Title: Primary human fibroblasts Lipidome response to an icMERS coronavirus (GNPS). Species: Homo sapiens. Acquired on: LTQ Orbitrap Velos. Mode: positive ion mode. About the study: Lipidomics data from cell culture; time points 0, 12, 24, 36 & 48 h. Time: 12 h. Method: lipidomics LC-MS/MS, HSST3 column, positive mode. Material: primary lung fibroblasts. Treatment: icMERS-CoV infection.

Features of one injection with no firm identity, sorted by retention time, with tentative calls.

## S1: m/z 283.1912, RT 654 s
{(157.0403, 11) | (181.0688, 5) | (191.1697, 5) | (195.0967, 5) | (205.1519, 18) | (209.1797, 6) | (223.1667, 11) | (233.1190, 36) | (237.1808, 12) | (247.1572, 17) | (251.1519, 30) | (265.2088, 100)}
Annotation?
Tentative composition C16H27O4+. A better scan would help confirm this. Much of the strong signal is not assigned to this ion.

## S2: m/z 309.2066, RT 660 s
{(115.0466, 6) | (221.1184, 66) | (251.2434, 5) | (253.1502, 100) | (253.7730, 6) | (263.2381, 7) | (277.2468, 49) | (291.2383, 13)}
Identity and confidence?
The ion is C18H29O4+. A better scan would help confirm this. Much of the strong signal is not assigned to this ion.

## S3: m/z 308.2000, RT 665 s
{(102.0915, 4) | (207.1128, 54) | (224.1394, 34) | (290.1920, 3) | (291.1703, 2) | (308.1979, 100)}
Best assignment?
Ion C16H26N3O3+, likely [M+H]+ of C16H25N3O3; structure open. Estimated probability 0.76.
Annotated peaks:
  102.0915 = C5H12NO+
  207.1128 = C11H15N2O2+ (loss of C5H11NO)
  224.1394 = C11H18N3O2+ (loss of C5H8O)
  291.1703 = C16H23N2O3+ (loss of NH3)
  308.1979 = C16H26N3O3+ precursor

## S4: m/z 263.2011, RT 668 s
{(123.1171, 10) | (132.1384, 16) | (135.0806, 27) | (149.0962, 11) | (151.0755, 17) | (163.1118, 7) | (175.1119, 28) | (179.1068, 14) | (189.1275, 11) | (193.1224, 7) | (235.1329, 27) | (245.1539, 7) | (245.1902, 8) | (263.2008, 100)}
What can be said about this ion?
Tentative composition C17H27O2+. Estimated probability 0.89.
Annotated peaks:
  123.1171 = C9H15+ (loss of C8H12O2)
  135.0806 = C9H11O+ (loss of C8H16O)
  149.0962 = C10H13O+ (loss of C7H14O)
  151.0755 = C9H11O2+ (loss of C8H16)
  163.1118 = C11H15O+ (loss of C6H12O)
  175.1119 = C12H15O+ (loss of C5H12O)
  179.1068 = C11H15O2+ (loss of C6H12)
  189.1275 = C13H17O+ (loss of C4H10O)
  193.1224 = C12H17O2+ (loss of C5H10)
  245.1902 = C17H25O+ (loss of H2O)
  263.2008 = C17H27O2+ precursor

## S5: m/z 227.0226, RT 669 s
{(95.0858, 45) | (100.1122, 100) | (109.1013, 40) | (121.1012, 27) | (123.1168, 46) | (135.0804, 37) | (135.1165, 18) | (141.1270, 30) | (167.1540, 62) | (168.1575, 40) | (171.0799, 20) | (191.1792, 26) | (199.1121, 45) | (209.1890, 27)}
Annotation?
Not annotated.

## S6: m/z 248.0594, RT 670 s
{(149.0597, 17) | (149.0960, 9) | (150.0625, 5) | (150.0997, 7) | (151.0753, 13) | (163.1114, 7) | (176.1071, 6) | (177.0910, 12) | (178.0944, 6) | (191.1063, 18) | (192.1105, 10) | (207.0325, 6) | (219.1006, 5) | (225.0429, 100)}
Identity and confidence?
Reads as siloxane background ion. A better scan would help confirm this. Estimated probability 0.93.

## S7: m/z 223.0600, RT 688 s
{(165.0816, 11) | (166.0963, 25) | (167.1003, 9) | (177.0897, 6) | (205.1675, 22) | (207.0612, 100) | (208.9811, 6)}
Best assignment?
Reads as siloxane background ion. A better scan would help confirm this. Estimated probability 0.93.

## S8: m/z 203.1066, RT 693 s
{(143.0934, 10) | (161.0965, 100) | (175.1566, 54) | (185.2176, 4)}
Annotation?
Ion C13H15O2+, likely [M+H]+ of C13H14O2; structure open. Estimated probability 0.71.
Candidates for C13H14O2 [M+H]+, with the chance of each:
  CC(=O)c1ccc2c(c1)C=CC(C)(C)O2, p=33%
  octadecanoyl-[ACP], C=C(C)C1Cc2cc(C(C)=O)ccc2O1, p=8%
  none of these, p=59%
Annotated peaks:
  161.0965 = C11H13O+ (loss of C2H2O)

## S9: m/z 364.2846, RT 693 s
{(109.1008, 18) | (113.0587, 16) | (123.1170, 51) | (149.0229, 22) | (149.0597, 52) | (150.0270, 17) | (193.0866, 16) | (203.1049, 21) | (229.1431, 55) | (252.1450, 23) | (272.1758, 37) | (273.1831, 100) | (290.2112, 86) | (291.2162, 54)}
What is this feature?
The ion is C22H38NO3+. A better scan would help confirm this.

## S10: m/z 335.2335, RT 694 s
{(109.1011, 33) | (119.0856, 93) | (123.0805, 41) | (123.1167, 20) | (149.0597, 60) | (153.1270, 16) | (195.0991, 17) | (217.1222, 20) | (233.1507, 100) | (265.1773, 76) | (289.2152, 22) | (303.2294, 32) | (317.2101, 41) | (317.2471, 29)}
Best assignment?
No annotation.

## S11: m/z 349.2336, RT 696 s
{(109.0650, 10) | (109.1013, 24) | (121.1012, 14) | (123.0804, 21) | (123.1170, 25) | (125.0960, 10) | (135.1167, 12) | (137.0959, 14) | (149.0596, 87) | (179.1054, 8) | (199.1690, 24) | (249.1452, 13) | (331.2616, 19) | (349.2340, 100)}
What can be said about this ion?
Fragments with one fitting formula: 123.1170 C9H15+, 109.1013 C8H13+.

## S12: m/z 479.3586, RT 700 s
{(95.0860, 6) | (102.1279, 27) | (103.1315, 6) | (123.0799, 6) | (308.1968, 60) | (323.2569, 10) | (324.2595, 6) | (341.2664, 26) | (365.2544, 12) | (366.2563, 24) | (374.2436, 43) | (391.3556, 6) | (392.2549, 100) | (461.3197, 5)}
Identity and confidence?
Fragments with one fitting formula: 102.1279 C6H16N+, 95.0860 C7H11+. Candidate ion formulas, none certain: C26H47N4O4+, score 0.11.

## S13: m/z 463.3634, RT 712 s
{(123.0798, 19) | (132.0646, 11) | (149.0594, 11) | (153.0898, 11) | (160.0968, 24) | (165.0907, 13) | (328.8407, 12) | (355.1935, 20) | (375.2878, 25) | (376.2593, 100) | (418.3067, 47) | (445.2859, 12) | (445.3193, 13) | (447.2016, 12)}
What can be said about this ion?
Neutral losses: C2H7N to 418.3067. Fragments with one fitting formula: 132.0646 C5H10NO3+.

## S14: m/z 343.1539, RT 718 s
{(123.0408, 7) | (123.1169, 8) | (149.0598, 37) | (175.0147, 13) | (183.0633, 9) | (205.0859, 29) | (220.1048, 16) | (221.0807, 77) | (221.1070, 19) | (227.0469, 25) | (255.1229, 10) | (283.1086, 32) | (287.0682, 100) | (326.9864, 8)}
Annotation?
Likely calcium adduct ion: CaC14H27N2O5+. Estimated probability 0.51.

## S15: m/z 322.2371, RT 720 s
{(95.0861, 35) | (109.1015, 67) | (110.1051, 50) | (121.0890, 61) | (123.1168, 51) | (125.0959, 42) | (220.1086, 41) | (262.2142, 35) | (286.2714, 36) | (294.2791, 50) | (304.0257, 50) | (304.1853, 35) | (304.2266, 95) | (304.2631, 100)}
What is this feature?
Neutral losses: H2O to 304.2266, C2H4O2 to 262.2142. Fragments with one fitting formula: 109.1015 C8H13+, 95.0861 C7H11+.

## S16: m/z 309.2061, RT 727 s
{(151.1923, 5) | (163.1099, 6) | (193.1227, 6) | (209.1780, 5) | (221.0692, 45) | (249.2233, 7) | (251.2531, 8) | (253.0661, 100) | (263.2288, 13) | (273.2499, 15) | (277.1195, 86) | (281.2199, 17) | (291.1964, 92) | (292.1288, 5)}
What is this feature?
The ion is C18H29O4+. A better scan would help confirm this. Much of the strong signal is not assigned to this ion.

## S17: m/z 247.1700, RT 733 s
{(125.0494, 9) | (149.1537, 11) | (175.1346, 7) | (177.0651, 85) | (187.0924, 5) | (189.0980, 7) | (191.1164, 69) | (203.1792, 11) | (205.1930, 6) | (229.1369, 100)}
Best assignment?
The ion is C16H23O2+. A better scan would help confirm this. Much of the strong signal is not assigned to this ion.

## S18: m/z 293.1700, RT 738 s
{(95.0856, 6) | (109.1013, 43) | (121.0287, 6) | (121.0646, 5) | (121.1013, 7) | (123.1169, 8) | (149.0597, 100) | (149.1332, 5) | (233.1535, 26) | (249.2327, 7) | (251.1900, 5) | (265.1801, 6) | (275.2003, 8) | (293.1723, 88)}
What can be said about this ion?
Fragments with one fitting formula: 149.1332 C11H17+, 109.1013 C8H13+.

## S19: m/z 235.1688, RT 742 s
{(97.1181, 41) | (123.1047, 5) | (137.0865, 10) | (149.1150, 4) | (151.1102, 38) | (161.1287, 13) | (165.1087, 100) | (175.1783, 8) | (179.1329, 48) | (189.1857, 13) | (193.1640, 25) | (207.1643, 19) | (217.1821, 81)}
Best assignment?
The ion is C15H23O2+. A better scan would help confirm this. Much of the strong signal is not assigned to this ion.

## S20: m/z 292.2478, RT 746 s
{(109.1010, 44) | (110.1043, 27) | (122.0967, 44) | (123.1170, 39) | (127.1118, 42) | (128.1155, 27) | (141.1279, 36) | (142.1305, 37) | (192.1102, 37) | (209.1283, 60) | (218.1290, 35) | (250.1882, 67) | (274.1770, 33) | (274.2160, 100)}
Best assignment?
Not annotated.

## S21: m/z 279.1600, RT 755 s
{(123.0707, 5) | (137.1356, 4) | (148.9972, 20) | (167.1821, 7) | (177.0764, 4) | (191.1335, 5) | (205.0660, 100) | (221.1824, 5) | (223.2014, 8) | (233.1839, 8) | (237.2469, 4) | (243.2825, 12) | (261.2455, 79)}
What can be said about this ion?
The ion is C16H23O4+. A better scan would help confirm this. Much of the strong signal is not assigned to this ion.

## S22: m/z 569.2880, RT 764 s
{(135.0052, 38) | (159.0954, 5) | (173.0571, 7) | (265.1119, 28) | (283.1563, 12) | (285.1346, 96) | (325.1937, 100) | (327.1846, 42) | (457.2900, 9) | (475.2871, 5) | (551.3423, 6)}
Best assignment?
[M+H]+ of C36H40O6; a weak lead is CC(C)(c1ccc(O)cc1)c1ccc(OCC(O)COc2ccc(C(C)(C)c3ccc(OCC4CO4)cc3)cc2)cc1 or something close to it. A better scan would help confirm this. Estimated probability 0.50.
Candidates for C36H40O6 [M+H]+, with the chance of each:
  CC1(C)c2ccc(cc2)OCC(O)COc2ccc(cc2)C(C)(C)c2ccc(cc2)OCC(O)COc2ccc1cc2, p=22%
  CC(C)(c1ccc(O)cc1)c1ccc(OCC(O)COc2ccc(C(C)(C)c3ccc(OCC4CO4)cc3)cc2)cc1, p=18%
  none of these, p=60%
Annotated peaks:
  283.1563 = C15H23O5+
  285.1346 = C14H21O6+
  325.1937 = C25H25+
  457.2900 = C35H37+ (loss of CH4O6)

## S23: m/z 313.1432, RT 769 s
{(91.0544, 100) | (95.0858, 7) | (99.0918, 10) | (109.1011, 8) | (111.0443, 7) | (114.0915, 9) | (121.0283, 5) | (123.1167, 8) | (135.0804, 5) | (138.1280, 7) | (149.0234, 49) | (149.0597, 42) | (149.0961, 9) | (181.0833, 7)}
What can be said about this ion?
[M+H]+ of C19H20O4; a weak lead is Benzyl butyl phthalate, CCCCOC(=O)c1ccccc1C(=O)OCc1ccccc1 or something close to it. Class: Benzene and substituted derivatives. Estimated probability 0.68.
Candidates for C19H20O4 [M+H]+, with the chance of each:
  Benzyl butyl phthalate, CCCCOC(=O)c1ccccc1C(=O)OCc1ccccc1, p=43%
  none of these, p=57%
Annotated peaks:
  91.0544 = C7H7+
  95.0858 = C7H11+
  109.1011 = C8H13+
  111.0443 = C6H7O2+
  121.0283 = C7H5O2+ (loss of C12H16O2)
  123.1167 = C9H15+ (loss of C10H6O4)
  135.0804 = C9H11O+ (loss of C10H10O3)
  149.0234 = C8H5O3+ (loss of C11H16O)
  149.0597 = C9H9O2+ (loss of C10H12O2)
  149.0961 = C10H13O+ (loss of C9H8O3)

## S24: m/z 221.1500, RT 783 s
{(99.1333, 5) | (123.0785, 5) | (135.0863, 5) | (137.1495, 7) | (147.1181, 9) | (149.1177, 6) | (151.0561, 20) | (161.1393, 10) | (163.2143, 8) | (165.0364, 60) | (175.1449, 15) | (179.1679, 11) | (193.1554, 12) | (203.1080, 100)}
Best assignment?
Neutral losses: CO to 193.1554, CH2O2 to 175.1449. Fragments with one fitting formula: 149.1177 C7H17O3+.

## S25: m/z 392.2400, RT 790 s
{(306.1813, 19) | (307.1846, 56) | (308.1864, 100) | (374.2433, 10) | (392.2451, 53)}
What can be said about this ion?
Tentative composition C22H34NO5+. A better scan would help confirm this. Estimated probability 0.53.
Annotated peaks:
  308.1864 = C17H26NO4+ (loss of C5H8O)
  392.2451 = C22H34NO5+ precursor

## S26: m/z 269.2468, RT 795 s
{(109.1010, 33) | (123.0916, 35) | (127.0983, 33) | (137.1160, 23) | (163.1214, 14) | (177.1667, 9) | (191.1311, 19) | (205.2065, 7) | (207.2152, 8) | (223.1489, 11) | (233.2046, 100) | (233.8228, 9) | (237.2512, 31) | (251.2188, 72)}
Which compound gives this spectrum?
The ion is C17H33O2+. A better scan would help confirm this. Much of the strong signal is not assigned to this ion.

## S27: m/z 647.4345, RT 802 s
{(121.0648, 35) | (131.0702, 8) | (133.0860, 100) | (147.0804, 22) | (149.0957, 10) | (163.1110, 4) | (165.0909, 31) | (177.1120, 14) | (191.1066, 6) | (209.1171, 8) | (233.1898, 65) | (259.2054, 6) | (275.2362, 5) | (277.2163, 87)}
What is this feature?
[M+H]+ of C34H62O11; a weak lead is Oxtoxynol-10, CC(C)(C)CC(C)(C)c1ccc(OCCOCCOCCOCCOCCOCCOCCOCCOCCOCCO)cc1 or something close to it. Estimated probability 0.51.
Candidates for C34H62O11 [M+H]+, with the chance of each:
  Oxtoxynol-10, CC(C)(C)CC(C)(C)c1ccc(OCCOCCOCCOCCOCCOCCOCCOCCOCCOCCO)cc1, p=38%
  CCCCCCCCc1ccc(OCCOCCOCCOCCOCCOCCOCCOCCOCCOCCO)cc1, p=10%
  CC(C)(C)CC(C)(C)c1ccccc1OCCOCCOCCOCCOCCOCCOCCOCCOCCOCCO, p=4%
  none of these, p=48%
Annotated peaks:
  121.0648 = C8H9O+
  131.0702 = C6H11O3+
  133.0860 = C6H13O3+
  147.0804 = C10H11O+
  149.0957 = C10H13O+
  163.1110 = C11H15O+
  165.0909 = C10H13O2+
  177.1120 = C8H17O4+
  191.1066 = C12H15O2+
  209.1171 = C12H17O3+
  233.1898 = C16H25O+
  259.2054 = C18H27O+
  275.2362 = C19H31O+
  277.2163 = C18H29O2+

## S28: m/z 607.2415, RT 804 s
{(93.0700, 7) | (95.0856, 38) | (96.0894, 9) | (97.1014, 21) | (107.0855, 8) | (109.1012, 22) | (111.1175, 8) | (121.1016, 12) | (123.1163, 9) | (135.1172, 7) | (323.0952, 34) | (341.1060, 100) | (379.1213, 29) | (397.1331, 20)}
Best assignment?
Fragments with one fitting formula: 135.1172 C10H15+, 121.1016 C9H13+, 111.1175 C8H15+, 97.1014 C7H13+, 93.0700 C7H9+. Candidate ion formulas, none certain: C30H39O13+, score 0.19.

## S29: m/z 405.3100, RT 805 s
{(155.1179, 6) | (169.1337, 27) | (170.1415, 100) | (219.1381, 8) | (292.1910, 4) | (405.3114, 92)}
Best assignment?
Candidate ion formulas, none certain: C24H41N2O3+, score 0.60. Top candidate: [M+H]+ of C24H40N2O3. Under C24H41N2O3+: fragments: 292.1910 C17H26NO3+, 219.1381 C14H19O2+, 169.1337 C9H17N2O+, 155.1179 C8H15N2O+.
